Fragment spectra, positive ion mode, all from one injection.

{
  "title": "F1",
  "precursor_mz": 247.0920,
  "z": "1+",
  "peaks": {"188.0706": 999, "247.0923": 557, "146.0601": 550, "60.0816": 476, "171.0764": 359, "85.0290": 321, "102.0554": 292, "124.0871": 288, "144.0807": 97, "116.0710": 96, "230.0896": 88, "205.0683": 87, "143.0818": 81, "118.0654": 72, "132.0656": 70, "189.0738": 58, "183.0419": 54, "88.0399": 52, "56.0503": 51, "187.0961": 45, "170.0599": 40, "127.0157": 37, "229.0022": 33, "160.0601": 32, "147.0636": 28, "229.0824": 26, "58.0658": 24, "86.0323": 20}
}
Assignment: Fragments with one fitting formula: 132.0656 C5H10NO3+, 118.0654 C8H8N+, 116.0710 C5H10NO2+, 102.0554 C4H8NO2+, 88.0399 C3H6NO2+, 85.0290 C4H5O2+, 60.0816 C3H10N+, 56.0503 C3H6N+. Often a marker: 85.0290 (the acylcarnitine marker); isomers are possible. No confident formula. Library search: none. tR 0.7 min.

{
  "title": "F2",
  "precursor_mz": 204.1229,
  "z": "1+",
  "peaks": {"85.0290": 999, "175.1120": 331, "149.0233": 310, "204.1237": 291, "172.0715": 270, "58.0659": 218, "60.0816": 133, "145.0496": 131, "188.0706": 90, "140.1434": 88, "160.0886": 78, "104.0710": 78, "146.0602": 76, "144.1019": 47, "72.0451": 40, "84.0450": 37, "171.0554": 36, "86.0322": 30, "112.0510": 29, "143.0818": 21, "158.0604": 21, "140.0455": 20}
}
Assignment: Tentatively Acetylcarnitine, CC(=O)OC(CC(=O)O)C[N+](C)(C)C or a related isomer (C9H18NO4, [M]+). Estimated probability 0.53. tR 0.8 min.
Assigned peaks: 58.0659: C3H8N+ loss of C6H10O4 | 60.0816: C3H10N+ loss of C6H8O4 | 72.0451: C3H6NO+ loss of C6H12O3 | 85.0290: C4H5O2+ loss of C5H13NO2 | 104.0710: C4H10NO2+ loss of C5H8O2 | 144.1019: C7H14NO2+ loss of C2H4O2 | 145.0496: C6H9O4+ loss of C3H9N | 204.1237: precursor
Chance of each structure for C9H18NO4 [M+H]+: Acetylcarnitine, CC(=O)OC(CC(=O)O)C[N+](C)(C)C (30%) | none of these (70%)

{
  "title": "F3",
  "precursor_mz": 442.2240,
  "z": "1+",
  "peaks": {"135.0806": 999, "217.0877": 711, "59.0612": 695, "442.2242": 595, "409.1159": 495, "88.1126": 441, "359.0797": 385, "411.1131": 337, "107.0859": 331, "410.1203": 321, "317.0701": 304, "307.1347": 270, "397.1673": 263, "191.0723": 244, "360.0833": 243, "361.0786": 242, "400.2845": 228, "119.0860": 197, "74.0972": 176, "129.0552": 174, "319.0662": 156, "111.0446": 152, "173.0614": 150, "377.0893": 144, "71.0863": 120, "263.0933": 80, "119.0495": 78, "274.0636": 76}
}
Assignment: Precursor loses C2H7N to 397.1673. Fragments with one fitting formula: 119.0860 C9H11+, 107.0859 C8H11+, 88.1126 C5H14N+, 74.0972 C4H12N+, 71.0863 C5H11+, 59.0612 C2H7N2+. No confident formula. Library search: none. tR 0.8 min.

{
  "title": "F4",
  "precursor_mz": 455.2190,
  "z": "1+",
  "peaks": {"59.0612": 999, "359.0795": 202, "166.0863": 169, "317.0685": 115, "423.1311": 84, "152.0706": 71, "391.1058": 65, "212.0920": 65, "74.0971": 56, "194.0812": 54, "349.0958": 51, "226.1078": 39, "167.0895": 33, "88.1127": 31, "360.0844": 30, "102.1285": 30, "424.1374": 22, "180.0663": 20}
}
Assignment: Fragments with one fitting formula: 74.0971 C4H12N+, 59.0612 C2H7N2+. No confident formula. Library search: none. tR 0.8 min.

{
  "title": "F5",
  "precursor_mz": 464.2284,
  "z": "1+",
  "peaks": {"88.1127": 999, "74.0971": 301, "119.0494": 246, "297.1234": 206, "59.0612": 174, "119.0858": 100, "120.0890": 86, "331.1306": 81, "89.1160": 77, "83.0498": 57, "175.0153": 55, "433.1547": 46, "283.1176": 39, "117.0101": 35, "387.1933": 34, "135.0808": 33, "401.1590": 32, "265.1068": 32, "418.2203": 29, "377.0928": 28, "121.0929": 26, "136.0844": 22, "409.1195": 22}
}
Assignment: Fragments with one fitting formula: 119.0858 C9H11+, 88.1127 C5H14N+, 74.0971 C4H12N+, 59.0612 C2H7N2+. Candidate ion formulas, none certain: C25H30N5O4+ (84% of fragment height). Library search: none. tR 0.8 min.

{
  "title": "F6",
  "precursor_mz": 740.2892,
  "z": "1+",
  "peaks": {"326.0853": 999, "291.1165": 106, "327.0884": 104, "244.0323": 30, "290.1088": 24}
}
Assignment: Candidate ion formulas, none certain: C38H46NO14+ (100% of fragment height). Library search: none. tR 0.9 min.

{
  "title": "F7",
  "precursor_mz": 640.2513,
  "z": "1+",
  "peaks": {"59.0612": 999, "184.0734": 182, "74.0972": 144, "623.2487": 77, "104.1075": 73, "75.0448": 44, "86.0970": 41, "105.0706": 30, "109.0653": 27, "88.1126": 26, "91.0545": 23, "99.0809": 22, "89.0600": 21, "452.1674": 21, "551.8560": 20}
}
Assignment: Fragments with one fitting formula: 104.1075 C5H14NO+, 74.0972 C4H12N+, 59.0612 C2H7N2+. No confident formula. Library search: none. tR 1.2 min.

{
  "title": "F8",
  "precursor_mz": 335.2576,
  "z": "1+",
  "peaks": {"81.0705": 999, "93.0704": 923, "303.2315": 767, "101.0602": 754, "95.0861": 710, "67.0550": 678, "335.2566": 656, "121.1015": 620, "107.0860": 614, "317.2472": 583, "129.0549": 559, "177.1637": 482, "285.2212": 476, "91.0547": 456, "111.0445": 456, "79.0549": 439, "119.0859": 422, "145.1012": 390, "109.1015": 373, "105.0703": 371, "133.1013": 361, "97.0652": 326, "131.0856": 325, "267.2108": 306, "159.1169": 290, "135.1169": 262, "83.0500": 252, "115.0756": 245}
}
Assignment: Composition C21H35O3+; not identified further. Estimated probability 1.00. tR 1.4 min.
Assigned peaks: 67.0550: C5H7+ | 79.0549: C6H7+ | 81.0705: C6H9+ | 83.0500: C5H7O+ | 91.0547: C7H7+ | 93.0704: C7H9+ | 95.0861: C7H11+ | 97.0652: C6H9O+ | 101.0602: C5H9O2+ | 105.0703: C8H9+ | 107.0860: C8H11+ | 109.1015: C8H13+ | 111.0445: C6H7O2+ | 115.0756: C6H11O2+ | 119.0859: C9H11+ | 121.1015: C9H13+ | 129.0549: C6H9O3+ | 131.0856: C10H11+ | 133.1013: C10H13+ | 135.1169: C10H15+ | 145.1012: C11H13+ loss of C10H22O3 | 159.1169: C12H15+ loss of C9H20O3 | 177.1637: C13H21+ loss of C8H14O3 | 267.2108: C20H27+ loss of CH8O3 | 285.2212: C20H29O+ loss of CH6O2 | 303.2315: C20H31O2+ loss of CH4O | 317.2472: C21H33O2+ loss of H2O | 335.2566: precursor

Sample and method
Organism or sample type: Homo sapiens
Sample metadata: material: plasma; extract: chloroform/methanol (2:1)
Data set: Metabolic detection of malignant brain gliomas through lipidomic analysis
Keywords: Malignant brain gliomas, Lipidomics
